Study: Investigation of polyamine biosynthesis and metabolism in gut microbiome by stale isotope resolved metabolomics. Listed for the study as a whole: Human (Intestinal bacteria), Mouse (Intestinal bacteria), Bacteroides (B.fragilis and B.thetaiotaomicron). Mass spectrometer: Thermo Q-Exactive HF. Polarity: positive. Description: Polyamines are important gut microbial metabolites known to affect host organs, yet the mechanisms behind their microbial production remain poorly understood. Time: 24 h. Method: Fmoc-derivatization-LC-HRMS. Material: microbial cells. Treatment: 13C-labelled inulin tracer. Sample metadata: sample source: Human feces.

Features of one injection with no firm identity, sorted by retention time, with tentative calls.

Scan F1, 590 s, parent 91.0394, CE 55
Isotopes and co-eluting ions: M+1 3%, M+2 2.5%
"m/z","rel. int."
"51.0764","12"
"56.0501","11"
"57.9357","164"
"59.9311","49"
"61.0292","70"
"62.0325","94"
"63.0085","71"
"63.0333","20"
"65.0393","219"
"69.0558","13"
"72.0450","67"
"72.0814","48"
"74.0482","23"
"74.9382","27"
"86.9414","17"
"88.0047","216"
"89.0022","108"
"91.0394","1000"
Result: Neutral losses: C2H4 to 63.0085, CH2O to 61.0292. Formula: undetermined. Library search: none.

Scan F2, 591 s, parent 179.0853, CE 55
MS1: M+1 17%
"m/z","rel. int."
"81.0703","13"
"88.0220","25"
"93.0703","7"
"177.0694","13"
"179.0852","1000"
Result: The ion is C14H11+.

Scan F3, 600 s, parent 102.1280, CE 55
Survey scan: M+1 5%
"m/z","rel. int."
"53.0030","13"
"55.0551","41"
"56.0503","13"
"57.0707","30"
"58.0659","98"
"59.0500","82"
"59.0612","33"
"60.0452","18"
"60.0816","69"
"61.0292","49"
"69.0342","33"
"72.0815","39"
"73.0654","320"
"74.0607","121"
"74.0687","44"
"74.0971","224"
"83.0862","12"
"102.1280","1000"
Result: Ion formula probably C6H16N+.
